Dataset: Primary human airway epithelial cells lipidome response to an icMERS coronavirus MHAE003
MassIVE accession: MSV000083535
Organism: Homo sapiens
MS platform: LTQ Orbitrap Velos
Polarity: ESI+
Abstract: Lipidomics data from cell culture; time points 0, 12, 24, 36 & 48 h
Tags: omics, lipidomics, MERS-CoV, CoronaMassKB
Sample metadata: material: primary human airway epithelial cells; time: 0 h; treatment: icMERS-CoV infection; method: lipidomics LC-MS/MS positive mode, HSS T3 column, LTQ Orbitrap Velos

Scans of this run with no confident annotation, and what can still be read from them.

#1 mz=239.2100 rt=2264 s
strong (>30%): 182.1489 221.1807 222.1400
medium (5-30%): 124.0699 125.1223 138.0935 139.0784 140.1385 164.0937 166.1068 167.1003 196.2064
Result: The ion is C14H27N2O+. A better scan would help confirm this. Some main peaks are unassigned, so the spectrum may be mixed.

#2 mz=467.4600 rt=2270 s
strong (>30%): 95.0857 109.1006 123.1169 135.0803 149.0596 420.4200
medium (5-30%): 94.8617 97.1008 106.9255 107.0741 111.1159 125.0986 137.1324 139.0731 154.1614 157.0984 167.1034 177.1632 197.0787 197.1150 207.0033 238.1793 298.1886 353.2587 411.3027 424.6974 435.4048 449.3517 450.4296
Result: Best ion formula, uncertain: C29H59N2O2+. Another ion of the same compound would help confirm this.
Fragment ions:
  95.0857 C7H11+
  97.1008 C7H13+
  109.1006 C8H13+
  111.1159 C8H15+
  123.1169 C9H15+
  135.0803 C9H11O+
  137.1324 C10H17+
  177.1632 C13H21+
  238.1793 C14H24NO2+
  420.4200 C28H54NO+
  450.4296 C29H56NO2+

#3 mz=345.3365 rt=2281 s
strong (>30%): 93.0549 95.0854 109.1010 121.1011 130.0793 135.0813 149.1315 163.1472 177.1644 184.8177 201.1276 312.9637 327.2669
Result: Best ion formula, uncertain: C21H45O3+. A better scan would help confirm this.
Fragment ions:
  93.0549 C3H9O3+
  95.0854 C7H11+
  109.1010 C8H13+
  121.1011 C9H13+
  149.1315 C11H17+
  163.1472 C12H19+
  177.1644 C13H21+
